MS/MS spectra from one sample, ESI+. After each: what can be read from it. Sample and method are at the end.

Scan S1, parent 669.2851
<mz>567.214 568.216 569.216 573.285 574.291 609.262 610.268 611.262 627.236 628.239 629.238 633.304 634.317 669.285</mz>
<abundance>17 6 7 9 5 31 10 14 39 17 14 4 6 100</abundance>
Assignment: Neutral losses: C3H6 to 627.236, C2H4O2 to 609.262. No confident formula. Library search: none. Retention time: 6.9 min.

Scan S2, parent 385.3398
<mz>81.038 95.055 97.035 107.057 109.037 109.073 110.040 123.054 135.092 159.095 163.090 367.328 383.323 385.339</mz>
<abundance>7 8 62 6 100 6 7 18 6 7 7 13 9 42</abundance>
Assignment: Neutral losses: H2O to 367.328. By mass alone: 135.092 C8H11N2+. No confident formula. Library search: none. Retention time: 7.0 min.

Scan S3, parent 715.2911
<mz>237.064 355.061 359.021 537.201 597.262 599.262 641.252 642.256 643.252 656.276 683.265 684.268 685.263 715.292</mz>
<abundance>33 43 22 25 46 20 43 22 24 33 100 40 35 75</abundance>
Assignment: Neutral losses: CH4O to 683.265. No confident formula. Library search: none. Retention time: 7.1 min.

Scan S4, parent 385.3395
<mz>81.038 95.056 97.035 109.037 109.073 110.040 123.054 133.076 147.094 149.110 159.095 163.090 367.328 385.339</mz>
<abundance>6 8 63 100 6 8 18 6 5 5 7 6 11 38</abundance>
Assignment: Neutral losses: H2O to 367.328. By mass alone: 133.076 C8H9N2+. No confident formula. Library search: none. Retention time: 7.1 min.

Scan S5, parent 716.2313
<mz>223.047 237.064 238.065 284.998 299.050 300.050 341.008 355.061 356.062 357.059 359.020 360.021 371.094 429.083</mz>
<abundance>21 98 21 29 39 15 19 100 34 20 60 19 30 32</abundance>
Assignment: Candidate ion formulas, none certain: C33H38N3O15+ (97% of fragment height). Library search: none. Retention time: 7.1 min.

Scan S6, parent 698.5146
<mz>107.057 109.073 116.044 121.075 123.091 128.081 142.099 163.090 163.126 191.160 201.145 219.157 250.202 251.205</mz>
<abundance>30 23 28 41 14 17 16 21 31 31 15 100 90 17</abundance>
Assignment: By mass alone: 128.081 C5H10N3O+. No confident formula. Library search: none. Retention time: 7.2 min.

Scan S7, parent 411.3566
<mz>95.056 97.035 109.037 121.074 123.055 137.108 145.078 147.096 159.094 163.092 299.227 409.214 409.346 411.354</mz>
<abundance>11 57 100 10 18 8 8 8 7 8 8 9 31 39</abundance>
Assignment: By mass alone: 137.108 C8H13N2+. No confident formula. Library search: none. Retention time: 7.2 min.

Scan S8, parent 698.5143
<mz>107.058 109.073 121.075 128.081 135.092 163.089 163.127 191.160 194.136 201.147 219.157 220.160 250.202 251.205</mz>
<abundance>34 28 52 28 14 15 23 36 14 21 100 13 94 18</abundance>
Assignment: By mass alone: 135.092 C8H11N2+, 128.081 C5H10N3O+. No confident formula. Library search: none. Retention time: 7.2 min.

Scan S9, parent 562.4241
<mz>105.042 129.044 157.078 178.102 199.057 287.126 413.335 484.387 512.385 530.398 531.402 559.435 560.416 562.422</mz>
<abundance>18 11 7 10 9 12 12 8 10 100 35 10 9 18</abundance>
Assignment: Neutral losses: CH4O to 530.398. No confident formula. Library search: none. Retention time: 7.3 min.

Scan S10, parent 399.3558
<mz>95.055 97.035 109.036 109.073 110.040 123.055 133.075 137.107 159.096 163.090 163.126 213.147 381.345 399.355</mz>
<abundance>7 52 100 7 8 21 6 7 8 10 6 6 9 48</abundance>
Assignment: By mass alone: 137.107 C8H13N2+, 133.075 C8H9N2+. No confident formula. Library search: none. Retention time: 7.3 min.

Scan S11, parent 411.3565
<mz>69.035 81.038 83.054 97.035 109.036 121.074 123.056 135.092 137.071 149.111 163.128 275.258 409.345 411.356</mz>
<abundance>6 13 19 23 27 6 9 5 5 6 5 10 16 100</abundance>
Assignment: By mass alone: 137.071 C7H9N2O+, 135.092 C8H11N2+, 123.056 C6H7N2O+. No confident formula. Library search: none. Retention time: 7.3 min.

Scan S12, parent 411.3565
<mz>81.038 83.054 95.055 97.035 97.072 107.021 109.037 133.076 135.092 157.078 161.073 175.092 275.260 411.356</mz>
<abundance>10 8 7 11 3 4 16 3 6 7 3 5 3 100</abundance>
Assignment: By mass alone: 135.092 C8H11N2+, 133.076 C8H9N2+. No confident formula. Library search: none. Retention time: 7.4 min.

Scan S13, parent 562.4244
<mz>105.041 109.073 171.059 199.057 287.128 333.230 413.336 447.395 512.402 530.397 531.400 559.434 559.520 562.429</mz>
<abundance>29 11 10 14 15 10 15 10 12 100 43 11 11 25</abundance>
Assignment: Neutral losses: CH4O to 530.397. No confident formula. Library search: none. Retention time: 7.4 min.

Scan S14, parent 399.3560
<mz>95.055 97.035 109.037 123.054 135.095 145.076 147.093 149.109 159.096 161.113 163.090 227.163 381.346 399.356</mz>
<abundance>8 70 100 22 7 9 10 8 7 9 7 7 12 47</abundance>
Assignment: Neutral losses: H2O to 381.346. By mass alone: 145.076 C9H9N2+. No confident formula. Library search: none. Retention time: 7.4 min.

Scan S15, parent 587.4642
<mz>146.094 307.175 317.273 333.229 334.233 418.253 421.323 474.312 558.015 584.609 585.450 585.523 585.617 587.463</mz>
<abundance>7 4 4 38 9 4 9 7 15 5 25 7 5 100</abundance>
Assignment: No confident formula. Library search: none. Retention time: 7.5 min.

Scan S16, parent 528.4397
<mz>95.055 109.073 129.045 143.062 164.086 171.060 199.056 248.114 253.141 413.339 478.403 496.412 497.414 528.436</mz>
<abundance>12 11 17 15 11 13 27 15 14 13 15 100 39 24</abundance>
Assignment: Neutral losses: CH4O to 496.412. By mass alone: 129.045 C8H5N2+. No confident formula. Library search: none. Retention time: 7.6 min.

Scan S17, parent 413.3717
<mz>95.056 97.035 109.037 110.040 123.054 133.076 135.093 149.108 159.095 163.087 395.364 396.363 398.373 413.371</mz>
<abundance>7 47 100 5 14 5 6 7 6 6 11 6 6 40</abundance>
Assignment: By mass alone: 133.076 C8H9N2+. No confident formula. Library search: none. Retention time: 7.6 min.

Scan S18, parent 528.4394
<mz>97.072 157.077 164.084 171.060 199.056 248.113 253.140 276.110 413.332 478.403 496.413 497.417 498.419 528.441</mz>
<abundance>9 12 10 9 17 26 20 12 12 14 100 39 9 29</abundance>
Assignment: Neutral losses: CH4O to 496.413. No confident formula. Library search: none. Retention time: 7.6 min.

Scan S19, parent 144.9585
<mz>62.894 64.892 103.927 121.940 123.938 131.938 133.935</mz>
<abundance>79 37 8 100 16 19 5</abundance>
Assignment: Reads as inorganic or metal-containing ion. Retention time: 7.6 min.

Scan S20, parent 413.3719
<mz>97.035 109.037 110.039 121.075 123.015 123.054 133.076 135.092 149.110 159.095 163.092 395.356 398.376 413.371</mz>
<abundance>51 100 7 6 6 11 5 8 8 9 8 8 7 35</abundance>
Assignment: By mass alone: 135.092 C8H11N2+, 133.076 C8H9N2+. No confident formula. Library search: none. Retention time: 7.7 min.

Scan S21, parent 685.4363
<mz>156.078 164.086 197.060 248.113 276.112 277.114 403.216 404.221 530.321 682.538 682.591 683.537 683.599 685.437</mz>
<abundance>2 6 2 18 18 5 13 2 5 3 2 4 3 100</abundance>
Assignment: Composition C42H63NaO4P+; not identified further. This ion alone may not settle the call. Retention time: 7.9 min.

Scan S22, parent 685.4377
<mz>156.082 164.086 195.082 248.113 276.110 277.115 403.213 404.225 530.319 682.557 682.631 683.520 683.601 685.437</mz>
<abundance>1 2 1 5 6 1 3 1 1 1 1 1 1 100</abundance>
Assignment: Tentative composition C42H63NaO4P+. This ion alone may not settle the call. Retention time: 7.9 min.

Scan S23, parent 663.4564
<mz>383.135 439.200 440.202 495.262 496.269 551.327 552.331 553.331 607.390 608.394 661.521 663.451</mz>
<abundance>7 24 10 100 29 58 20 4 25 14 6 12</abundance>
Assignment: Composition C42H64O4P+; not identified further. A better scan would help confirm this. Retention time: 8.0 min.

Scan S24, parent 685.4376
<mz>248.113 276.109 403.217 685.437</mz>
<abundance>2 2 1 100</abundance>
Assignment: Tentative composition C42H63NaO4P+. This ion alone may not settle the call. Retention time: 8.0 min.

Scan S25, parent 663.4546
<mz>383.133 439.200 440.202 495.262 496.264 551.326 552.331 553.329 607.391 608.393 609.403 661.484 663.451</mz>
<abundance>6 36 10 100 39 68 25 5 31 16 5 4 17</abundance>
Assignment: Composition C42H64O4P+; not identified further. A better scan would help confirm this. Retention time: 8.0 min.

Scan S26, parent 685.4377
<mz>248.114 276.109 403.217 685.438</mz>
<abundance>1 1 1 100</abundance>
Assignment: Tentative composition C42H63NaO4P+. This ion alone may not settle the call. Retention time: 8.0 min.

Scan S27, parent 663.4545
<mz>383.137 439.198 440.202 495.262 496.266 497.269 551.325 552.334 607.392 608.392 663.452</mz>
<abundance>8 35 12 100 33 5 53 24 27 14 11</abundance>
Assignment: Composition C42H64O4P+; not identified further. A better scan would help confirm this. Retention time: 8.0 min.

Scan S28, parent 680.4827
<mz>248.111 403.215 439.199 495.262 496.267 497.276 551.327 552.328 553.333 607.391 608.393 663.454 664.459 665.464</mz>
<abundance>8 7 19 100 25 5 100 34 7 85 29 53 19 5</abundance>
<annotation>"" "" "" "" "" "" "C34H48O4P+ (loss of C8H19N)" "" "" "C38H56O4P+ (loss of C4H11N)" "" "C42H64O4P+ (loss of NH3)" "" ""</annotation>
Assignment: Tentative composition C42H67NO4P+. Likely class: Organic phosphoric acids and derivatives. Retention time: 8.1 min.

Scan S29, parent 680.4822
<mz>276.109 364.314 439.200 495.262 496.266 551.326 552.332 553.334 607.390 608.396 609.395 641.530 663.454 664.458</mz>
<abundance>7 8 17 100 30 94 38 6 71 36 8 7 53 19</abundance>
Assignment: Tentative composition C42H67NO4P+. Retention time: 8.1 min.

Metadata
Organism or sample type: Moorena bouillonii
Acquired on: impact HD
Sample: shrimp association: shrimp; latitude and longitude as deposited: 15.16 N, 145.76 E; setting: Saipan; material: cyanobacterial biomass; extract: dichloromethane-methanol (2:1)
Study: Moorena bouillonii extracts
Keywords: Cyanobacterium, Moorena bouillonii
MassIVE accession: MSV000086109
